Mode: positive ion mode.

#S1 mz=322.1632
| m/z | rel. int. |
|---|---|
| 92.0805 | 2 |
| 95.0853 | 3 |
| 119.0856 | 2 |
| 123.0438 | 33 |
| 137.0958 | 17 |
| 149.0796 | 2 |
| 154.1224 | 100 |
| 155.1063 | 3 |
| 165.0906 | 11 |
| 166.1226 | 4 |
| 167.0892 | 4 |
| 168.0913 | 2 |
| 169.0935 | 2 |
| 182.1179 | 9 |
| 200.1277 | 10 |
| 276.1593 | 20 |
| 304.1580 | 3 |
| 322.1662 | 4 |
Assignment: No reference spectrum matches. Tentative formulas, best first: C17H24NO5+ 0.58. Top candidate: [M+H]+ of C17H23NO5. Assuming C17H24NO5+: main product ions: 276.1593 C16H22NO3+, 200.1277 C10H18NO3+, 182.1179 C10H16NO2+, 165.0906 C10H13O2+, 154.1224 C9H16NO+, 137.0958 C9H13O+, 123.0438 C7H7O2+. RT 11.4 min.

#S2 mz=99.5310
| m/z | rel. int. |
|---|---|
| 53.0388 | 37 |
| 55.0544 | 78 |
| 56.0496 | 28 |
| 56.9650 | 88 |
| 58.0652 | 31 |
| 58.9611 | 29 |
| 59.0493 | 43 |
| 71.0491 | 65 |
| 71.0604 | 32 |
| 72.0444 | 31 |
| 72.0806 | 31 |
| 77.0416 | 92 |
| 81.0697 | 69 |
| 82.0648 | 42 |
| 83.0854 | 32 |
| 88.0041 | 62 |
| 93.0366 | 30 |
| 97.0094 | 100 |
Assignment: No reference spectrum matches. No formula scored well. RT 11.4 min.

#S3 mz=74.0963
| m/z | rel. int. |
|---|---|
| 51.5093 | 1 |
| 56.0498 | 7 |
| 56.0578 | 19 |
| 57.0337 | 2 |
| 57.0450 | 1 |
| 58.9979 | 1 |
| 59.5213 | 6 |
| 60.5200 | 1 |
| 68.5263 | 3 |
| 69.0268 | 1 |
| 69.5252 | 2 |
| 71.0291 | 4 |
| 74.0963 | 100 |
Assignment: Tentative composition C4H12N+. RT 11.2 min.

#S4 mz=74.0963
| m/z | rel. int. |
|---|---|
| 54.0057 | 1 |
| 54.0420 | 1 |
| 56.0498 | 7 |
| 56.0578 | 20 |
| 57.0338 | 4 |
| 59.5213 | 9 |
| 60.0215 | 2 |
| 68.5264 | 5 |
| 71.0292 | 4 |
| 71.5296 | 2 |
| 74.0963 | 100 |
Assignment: Tentative composition C4H12N+. RT 11.3 min.

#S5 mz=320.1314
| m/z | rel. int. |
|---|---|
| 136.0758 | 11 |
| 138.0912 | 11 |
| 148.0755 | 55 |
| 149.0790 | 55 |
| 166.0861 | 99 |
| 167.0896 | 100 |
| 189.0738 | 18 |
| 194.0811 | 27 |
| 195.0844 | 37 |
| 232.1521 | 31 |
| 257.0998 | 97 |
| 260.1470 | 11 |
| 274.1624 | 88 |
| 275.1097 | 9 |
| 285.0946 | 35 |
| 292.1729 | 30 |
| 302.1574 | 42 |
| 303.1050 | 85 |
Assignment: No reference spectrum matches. No formula scored well. Neutral losses: NH3 to 303.1050, H2O + NH3 to 285.0946. Low-mass fragments fit 166.0861 C9H12NO2+, 138.0912 C8H12NO+, 136.0758 C8H10NO+. RT 11.4 min.

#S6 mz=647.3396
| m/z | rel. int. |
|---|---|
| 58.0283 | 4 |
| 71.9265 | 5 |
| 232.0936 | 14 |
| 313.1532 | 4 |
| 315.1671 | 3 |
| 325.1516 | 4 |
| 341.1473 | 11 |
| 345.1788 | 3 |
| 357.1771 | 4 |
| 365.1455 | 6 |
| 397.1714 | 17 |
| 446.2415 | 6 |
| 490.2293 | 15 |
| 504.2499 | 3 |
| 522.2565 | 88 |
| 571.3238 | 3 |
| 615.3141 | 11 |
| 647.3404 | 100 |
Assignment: C34H48N4NaO7+; most likely C34H48N4O7 as [M+Na]+. No structure assigned. Another ion of the same compound would help confirm this. Estimated probability 0.76. RT 11.3 min.
Annotated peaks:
58.0283 C2H4NO+
232.0936 C11H15NNaO3+
313.1532 C18H21N2O3+
325.1516 C17H22N2NaO3+
341.1473 C17H22N2NaO4+
490.2293 C26H33N3NaO5+
522.2565 C27H37N3NaO6+
615.3141 C33H44N4NaO6+ (CH4O lost)
647.3404 C34H48N4NaO7+ (precursor)

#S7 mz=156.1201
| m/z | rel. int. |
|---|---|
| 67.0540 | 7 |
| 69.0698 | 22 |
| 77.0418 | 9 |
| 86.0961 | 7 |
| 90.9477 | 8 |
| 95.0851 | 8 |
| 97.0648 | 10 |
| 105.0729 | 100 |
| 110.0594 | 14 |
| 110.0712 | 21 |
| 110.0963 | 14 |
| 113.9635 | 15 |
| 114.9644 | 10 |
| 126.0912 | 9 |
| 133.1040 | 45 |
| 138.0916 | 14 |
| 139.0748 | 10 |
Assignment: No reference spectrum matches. No formula scored well. RT 11.2 min.

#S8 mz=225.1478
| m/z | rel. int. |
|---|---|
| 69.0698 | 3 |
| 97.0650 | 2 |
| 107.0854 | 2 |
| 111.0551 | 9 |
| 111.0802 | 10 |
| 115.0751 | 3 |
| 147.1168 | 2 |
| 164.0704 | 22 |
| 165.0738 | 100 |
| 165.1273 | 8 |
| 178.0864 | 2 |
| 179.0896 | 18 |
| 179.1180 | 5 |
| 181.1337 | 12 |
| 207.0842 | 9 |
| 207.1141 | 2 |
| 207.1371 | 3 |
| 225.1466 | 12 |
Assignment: Tentative composition C13H21O3+. The call may need more than this one scan. RT 11.3 min.

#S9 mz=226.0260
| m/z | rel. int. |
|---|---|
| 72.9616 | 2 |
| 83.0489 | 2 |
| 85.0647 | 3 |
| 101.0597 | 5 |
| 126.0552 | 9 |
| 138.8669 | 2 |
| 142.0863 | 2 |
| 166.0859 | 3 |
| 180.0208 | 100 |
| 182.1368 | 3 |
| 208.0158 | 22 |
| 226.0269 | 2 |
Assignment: C10H9ClNO3+; most likely C10H8ClNO3 as [M+H]+. No structure assigned. Estimated probability 0.85. RT 11.2 min.
Annotated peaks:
126.0552 C6H8NO2+ (C4HClO lost)
180.0208 C9H7ClNO+ (CH2O2 lost)
208.0158 C10H7ClNO2+ (H2O lost)
226.0269 C10H9ClNO3+ (precursor)

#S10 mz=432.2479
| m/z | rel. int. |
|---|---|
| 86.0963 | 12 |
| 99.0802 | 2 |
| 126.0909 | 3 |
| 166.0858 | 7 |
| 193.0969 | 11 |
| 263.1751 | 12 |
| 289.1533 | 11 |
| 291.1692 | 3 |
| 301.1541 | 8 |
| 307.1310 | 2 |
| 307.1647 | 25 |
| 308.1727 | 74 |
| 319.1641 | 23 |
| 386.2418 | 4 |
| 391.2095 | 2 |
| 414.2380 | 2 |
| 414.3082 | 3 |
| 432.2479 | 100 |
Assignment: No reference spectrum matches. Tentative formulas, best first: C23H34N3O5+ 0.70. Top candidate: [M+H]+ of C23H33N3O5. Assuming C23H34N3O5+: peaks explained: 319.1641 C17H23N2O4+, 307.1647 C16H23N2O4+, 301.1541 C17H21N2O3+, 289.1533 C16H21N2O3+, 263.1751 C15H23N2O2+, 193.0969 C10H13N2O2+, 166.0858 C9H12NO2+, 126.0909 C7H12NO+, 86.0963 C5H12N+. RT 11.1 min.

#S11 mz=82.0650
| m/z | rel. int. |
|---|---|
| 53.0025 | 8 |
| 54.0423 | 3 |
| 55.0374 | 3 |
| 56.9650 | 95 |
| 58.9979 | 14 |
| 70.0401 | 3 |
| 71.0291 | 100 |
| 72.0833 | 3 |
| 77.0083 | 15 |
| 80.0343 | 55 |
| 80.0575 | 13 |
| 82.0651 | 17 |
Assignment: Composition C5H8N+; not identified further. Another ion of the same compound would help confirm this. Some main peaks are unassigned, so the spectrum may be mixed. RT 11.4 min.

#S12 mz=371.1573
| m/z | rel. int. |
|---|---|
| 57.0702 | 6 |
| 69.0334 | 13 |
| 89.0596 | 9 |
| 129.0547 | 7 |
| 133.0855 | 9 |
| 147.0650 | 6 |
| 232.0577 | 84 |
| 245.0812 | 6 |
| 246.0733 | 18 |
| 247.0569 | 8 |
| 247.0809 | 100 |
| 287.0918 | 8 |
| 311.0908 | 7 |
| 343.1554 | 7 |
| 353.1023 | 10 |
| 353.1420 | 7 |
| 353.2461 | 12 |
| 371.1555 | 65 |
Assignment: Tentative composition C18H24N2NaO5+. Another ion of the same compound would help confirm this. Estimated probability 0.67. RT 11.4 min.
Annotated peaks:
57.0702 C4H9+
69.0334 C4H5O+
129.0547 C6H9O3+
147.0650 C6H11O4+
232.0577 C10H11NNaO4+
245.0812 C14H13O4+
246.0733 C11H13NNaO4+
247.0569 C11H12NaO5+
247.0809 C11H14NNaO4+•
287.0918 C16H15O5+ (C2H9N2Na lost)
371.1555 C18H24N2NaO5+ (precursor)

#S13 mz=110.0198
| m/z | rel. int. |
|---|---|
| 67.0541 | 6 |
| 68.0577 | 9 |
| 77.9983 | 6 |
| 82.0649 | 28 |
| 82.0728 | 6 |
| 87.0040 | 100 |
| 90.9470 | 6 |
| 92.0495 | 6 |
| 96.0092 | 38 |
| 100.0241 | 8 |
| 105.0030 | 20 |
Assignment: Probably not a sample metabolite as such: magnesium adduct ion, MgC2H4N3O+. A better scan would help confirm this. Estimated probability 0.90. RT 11.3 min.

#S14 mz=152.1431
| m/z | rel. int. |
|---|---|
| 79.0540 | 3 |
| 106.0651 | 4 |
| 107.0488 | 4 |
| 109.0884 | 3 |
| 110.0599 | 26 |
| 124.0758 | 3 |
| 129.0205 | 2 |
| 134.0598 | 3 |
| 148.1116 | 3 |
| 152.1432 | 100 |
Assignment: Tentative composition C10H18N+. RT 11.4 min.

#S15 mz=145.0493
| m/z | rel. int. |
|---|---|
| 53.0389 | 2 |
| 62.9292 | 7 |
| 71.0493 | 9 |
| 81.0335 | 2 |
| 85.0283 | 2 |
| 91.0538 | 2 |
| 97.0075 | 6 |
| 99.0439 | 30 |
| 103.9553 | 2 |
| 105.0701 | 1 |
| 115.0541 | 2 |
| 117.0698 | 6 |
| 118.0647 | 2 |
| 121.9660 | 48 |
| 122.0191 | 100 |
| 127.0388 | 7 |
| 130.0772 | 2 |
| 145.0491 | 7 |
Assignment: Composition C6H9O4+; not identified further. Some main peaks are unassigned, so the spectrum may be mixed. RT 11.3 min.

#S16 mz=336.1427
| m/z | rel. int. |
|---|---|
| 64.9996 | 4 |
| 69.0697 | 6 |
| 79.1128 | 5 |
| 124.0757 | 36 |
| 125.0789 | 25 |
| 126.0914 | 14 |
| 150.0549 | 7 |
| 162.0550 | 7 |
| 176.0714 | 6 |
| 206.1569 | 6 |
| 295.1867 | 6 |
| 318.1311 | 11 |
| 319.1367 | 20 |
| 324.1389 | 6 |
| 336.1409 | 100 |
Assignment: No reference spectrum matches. No formula scored well. Neutral losses: H2O to 318.1311. Low-mass fragments fit 126.0914 C7H12NO+, 124.0757 C7H10NO+, 69.0697 C5H9+. RT 11.3 min.

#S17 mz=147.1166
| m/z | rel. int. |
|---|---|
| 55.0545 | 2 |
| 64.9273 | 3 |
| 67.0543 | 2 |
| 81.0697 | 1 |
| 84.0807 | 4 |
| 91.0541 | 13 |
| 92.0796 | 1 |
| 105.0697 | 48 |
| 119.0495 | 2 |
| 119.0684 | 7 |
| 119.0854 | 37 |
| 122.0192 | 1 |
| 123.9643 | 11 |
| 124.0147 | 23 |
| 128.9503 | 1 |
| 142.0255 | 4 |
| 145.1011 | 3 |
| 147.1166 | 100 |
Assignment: Composition C11H15+; not identified further. A better scan would help confirm this. Estimated probability 0.98. RT 11.4 min.
Annotated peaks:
91.0541 C7H7+ (C4H8 lost)
105.0697 C8H9+ (C3H6 lost)
119.0854 C9H11+ (C2H4 lost)
147.1166 C11H15+ (precursor)

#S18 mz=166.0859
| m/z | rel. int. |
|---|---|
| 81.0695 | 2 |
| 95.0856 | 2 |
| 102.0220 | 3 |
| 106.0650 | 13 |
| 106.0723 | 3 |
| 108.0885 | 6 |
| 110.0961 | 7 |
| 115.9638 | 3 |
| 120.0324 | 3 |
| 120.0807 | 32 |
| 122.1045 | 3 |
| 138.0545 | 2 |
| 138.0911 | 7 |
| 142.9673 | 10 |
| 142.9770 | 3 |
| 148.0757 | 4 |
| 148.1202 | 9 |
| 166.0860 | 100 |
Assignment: C9H12NO2+; most likely C9H11NO2 as [M+H]+. No structure assigned. Estimated probability 0.84. RT 11.4 min.
Annotated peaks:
81.0695 C6H9+ (C3H3NO2 lost)
95.0856 C7H11+ (C2HNO2 lost)
106.0650 C7H8N+ (C2H4O2 lost)
110.0961 C7H12N+ (C2O2 lost)
120.0807 C8H10N+ (CH2O2 lost)
138.0545 C7H8NO2+ (C2H4 lost)
138.0911 C8H12NO+ (CO lost)
148.0757 C9H10NO+ (H2O lost)
166.0860 C9H12NO2+ (precursor)

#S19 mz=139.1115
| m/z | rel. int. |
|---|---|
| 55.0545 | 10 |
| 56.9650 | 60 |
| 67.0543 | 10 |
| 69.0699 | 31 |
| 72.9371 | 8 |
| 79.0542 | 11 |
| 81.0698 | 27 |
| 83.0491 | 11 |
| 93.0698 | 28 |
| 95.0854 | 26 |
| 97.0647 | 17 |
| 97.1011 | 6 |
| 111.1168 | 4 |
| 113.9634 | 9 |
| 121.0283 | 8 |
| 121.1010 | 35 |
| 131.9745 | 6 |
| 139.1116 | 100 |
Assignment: Composition C9H15O+; not identified further. Estimated probability 1.00. RT 11.3 min.
Annotated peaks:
55.0545 C4H7+ (C5H8O lost)
67.0543 C5H7+ (C4H8O lost)
69.0699 C5H9+ (C4H6O lost)
79.0542 C6H7+ (C3H8O lost)
81.0698 C6H9+ (C3H6O lost)
83.0491 C5H7O+ (C4H8 lost)
93.0698 C7H9+ (C2H6O lost)
95.0854 C7H11+ (C2H4O lost)
97.0647 C6H9O+ (C3H6 lost)
97.1011 C7H13+ (C2H2O lost)
111.1168 C8H15+ (CO lost)
121.1010 C9H13+ (H2O lost)
139.1116 C9H15O+ (precursor)
Ranked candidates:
10% Trans,cis-2,6-Nonadienal, CCC=CCCC=CC=O as [M+H]+
5% 4-Hydroxynonenal, CCCCCC(O)C=CC=O as [M+H-H2O]+
3% 2-prop-2-enylcyclohexan-1-one, C=CCC1CCCCC1=O as [M+H]+
82% none of these

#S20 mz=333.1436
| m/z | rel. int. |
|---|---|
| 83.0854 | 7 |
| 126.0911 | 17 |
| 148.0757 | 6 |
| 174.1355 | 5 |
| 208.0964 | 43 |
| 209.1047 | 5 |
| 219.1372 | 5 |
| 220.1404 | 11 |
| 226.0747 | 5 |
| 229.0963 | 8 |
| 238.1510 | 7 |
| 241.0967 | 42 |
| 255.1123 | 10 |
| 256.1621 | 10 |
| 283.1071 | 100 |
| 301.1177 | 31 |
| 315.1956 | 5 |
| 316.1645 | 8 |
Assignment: C17H21N2O5+; most likely C17H20N2O5 as [M+H]+. No structure assigned. A better scan would help confirm this. Estimated probability 0.89. RT 11.4 min.
Annotated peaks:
83.0854 C6H11+
126.0911 C7H12NO+
148.0757 C9H10NO+
208.0964 C11H14NO3+
219.1372 C14H19O2+
229.0963 C13H13N2O2+
241.0967 C14H13N2O2+ (C3H8O3 lost)
255.1123 C15H15N2O2+ (C2H6O3 lost)
283.1071 C16H15N2O3+ (CH6O2 lost)
301.1177 C16H17N2O4+ (CH4O lost)

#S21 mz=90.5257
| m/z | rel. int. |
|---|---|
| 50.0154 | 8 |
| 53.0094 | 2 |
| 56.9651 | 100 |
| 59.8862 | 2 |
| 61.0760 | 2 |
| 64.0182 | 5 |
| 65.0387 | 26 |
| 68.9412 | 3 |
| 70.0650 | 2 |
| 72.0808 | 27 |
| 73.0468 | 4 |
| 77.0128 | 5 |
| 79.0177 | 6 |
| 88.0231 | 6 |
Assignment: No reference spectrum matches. No formula scored well. RT 11.4 min.

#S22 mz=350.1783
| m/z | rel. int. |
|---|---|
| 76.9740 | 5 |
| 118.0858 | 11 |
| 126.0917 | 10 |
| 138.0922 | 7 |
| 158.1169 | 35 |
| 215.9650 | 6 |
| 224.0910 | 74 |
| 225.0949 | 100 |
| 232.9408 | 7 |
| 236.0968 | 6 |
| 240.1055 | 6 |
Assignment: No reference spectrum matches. No formula scored well. Low-mass fragments fit 158.1169 C8H16NO2+, 126.0917 C7H12NO+, 118.0858 C5H12NO2+. RT 11.3 min.

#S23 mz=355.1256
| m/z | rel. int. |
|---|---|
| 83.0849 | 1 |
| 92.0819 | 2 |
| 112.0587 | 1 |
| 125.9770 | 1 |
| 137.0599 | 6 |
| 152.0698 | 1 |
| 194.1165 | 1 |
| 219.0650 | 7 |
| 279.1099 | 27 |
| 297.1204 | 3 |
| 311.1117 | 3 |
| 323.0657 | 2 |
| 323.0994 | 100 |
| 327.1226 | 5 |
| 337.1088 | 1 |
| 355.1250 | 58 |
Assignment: Tentative composition C17H20N2NaO5+. Estimated probability 0.66. RT 11.3 min.
Annotated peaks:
137.0599 C8H9O2+
219.0650 C12H11O4+
279.1099 C15H16N2NaO2+ (C2H4O3 lost)
323.0994 C16H16N2NaO4+ (CH4O lost)
355.1250 C17H20N2NaO5+ (precursor)

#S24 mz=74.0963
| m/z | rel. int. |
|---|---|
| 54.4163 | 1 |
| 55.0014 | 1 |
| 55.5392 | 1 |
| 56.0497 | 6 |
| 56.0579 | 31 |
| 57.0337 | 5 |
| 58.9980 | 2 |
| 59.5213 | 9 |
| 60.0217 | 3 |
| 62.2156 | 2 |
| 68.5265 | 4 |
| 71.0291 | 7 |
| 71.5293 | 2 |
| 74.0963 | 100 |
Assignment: Tentative composition C4H12N+. RT 11.4 min.

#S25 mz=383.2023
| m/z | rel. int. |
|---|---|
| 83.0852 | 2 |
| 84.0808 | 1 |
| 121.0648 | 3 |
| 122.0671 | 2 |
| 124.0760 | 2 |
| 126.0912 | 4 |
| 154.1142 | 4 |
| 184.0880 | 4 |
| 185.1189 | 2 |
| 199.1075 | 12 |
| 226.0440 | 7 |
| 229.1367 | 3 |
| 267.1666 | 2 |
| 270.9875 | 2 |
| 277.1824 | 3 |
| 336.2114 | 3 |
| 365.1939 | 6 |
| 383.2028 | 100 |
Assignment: Tentative composition C16H35N2O4S2+. Another ion of the same compound would help confirm this. Estimated probability 0.57. RT 11.2 min.
Annotated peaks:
83.0852 C6H11+
84.0808 C5H10N+
121.0648 C8H9O+
124.0760 C7H10NO+
126.0912 C7H12NO+
184.0880 C13H12O+•
185.1189 C13H15N+•
199.1075 C9H15N2O3+
229.1367 C11H21N2OS+
277.1824 C14H29O3S+
383.2028 C16H35N2O4S2+ (precursor)

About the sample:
Organism: Homo sapiens
Preparation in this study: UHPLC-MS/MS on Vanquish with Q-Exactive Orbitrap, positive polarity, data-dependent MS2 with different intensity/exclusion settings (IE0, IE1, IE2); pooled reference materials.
Run details: extract: wet; treatment: omnivore diet; material: stool; method: LC-MS/MS positive, data-dependent MS2 setting IE2
Project: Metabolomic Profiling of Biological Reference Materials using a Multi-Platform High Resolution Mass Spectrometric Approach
